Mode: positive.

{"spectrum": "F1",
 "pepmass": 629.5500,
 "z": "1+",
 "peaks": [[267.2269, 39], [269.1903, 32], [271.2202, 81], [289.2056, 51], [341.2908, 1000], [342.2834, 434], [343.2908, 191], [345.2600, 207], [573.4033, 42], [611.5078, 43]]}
Tentative composition C41H73O4+. A better scan would help confirm this. Much of the strong signal is not assigned to this ion. Retention 1947 s.

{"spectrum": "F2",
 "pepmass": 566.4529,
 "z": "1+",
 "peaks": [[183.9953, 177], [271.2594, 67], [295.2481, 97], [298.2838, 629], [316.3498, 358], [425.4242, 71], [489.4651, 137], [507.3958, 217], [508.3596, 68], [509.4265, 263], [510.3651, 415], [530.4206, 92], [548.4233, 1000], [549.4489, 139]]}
Tentative composition C30H65NO6P+. A better scan would help confirm this. Retention 1908 s.

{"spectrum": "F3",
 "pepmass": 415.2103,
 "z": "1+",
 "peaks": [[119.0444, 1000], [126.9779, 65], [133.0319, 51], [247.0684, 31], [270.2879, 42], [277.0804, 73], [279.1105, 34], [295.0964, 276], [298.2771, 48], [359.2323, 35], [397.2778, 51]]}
Tentative composition C24H31O6+. A better scan would help confirm this. Much of the strong signal is not assigned to this ion. Retention 1902 s.

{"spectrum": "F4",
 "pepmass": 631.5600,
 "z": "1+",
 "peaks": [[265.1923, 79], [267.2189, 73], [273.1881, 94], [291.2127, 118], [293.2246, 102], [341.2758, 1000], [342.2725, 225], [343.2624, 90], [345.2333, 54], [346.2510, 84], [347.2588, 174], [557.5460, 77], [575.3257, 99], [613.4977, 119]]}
Tentative composition C41H75O4+. A better scan would help confirm this. Much of the strong signal is not assigned to this ion. Retention 1887 s.

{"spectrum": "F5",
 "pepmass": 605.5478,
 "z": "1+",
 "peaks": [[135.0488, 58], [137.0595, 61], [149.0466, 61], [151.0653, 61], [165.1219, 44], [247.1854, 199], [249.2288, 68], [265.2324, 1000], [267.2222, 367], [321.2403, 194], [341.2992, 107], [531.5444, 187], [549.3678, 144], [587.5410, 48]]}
Composition C39H73O4+; not identified further. A better scan would help confirm this. Retention 1946 s.

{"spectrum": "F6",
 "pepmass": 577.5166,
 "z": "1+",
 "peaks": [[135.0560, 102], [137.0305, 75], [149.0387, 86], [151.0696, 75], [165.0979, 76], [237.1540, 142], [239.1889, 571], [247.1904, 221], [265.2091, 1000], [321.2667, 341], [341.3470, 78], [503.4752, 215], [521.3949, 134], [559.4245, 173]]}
Tentative composition C37H69O4+. A better scan would help confirm this. Retention 1923 s.

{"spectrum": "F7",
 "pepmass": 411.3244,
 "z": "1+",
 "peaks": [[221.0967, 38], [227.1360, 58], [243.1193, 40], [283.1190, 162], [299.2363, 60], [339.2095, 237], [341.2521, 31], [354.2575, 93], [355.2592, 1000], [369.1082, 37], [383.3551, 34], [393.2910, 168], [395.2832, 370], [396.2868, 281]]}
Tentative composition C28H43O2+. A better scan would help confirm this. Much of the strong signal is not assigned to this ion. Retention 1903 s.

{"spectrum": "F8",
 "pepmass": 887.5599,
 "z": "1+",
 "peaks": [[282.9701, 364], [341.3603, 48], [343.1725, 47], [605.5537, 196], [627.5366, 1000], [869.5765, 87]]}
C45H85NaO13P+; most likely C45H85O13P as [M+Na]+. No structure assigned. Likely class: Glycerophospholipids. A better scan would help confirm this. (p = 0.92). Retention 1933 s.
Assigned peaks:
343.1725 C15H28NaO7+
627.5366 C41H71O4+

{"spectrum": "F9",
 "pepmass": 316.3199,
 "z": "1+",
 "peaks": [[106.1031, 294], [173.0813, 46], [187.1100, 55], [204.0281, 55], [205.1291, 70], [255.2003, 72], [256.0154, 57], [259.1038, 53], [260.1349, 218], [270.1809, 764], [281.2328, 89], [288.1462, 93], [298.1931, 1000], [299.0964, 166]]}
Tentative composition C19H42NO2+. Retention 1880 s.

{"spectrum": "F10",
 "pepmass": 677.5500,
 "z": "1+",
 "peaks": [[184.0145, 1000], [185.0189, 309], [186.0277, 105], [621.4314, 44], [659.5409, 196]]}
Likely inorganic or metal-containing ion. A better scan would help confirm this. (p = 0.63). Retention 1922 s.

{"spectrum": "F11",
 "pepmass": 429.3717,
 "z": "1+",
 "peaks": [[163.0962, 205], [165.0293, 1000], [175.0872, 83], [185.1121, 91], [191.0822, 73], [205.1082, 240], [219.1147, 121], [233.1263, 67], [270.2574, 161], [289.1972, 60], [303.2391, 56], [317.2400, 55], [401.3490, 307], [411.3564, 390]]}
Tentative composition C29H49O2+. Much of the strong signal is not assigned to this ion. Retention 1951 s.

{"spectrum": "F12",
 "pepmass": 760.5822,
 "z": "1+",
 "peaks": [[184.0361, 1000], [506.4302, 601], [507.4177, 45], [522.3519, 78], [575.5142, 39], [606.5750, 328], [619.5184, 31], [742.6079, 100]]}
Probably PC 34:1, C42H82NO8P, as [M+H]+. (p = 0.75). Retention 1895 s.
Assigned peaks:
184.0361 C4H11NO5P+
506.4302 C28H61NO4P+
507.4177 C28H60O5P+
522.3519 C26H53NO7P+

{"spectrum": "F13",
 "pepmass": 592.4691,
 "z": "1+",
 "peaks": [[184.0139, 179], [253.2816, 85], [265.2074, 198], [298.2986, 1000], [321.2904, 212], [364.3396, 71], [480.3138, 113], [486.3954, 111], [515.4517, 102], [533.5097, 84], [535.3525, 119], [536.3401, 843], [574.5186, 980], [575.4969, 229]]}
Composition C32H67NO6P+; not identified further. A better scan would help confirm this. Retention 1890 s.

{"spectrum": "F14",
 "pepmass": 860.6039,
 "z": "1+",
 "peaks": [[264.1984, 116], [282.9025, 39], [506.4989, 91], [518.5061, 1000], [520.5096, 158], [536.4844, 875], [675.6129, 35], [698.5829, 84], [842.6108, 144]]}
Tentative composition C46H86NO13+. A better scan would help confirm this. Retention 1934 s.

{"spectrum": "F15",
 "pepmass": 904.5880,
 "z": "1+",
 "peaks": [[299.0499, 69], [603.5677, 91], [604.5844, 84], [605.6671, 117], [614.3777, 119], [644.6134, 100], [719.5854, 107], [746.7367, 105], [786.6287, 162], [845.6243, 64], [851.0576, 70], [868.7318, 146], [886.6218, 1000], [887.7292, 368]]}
Tentative composition C47H87NO13P+. Much of the strong signal is not assigned to this ion. Retention 1916 s.

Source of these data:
Source: Homo sapiens
Acquired on: LTQ Orbitrap Velos
Preparation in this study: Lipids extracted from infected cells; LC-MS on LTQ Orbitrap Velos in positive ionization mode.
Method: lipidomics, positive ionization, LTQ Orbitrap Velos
Dose: MOI 5
Treatment: icSARS-CoV infection
Material: cells
Strain: 2B4
Time: 36 h post-infection
Study: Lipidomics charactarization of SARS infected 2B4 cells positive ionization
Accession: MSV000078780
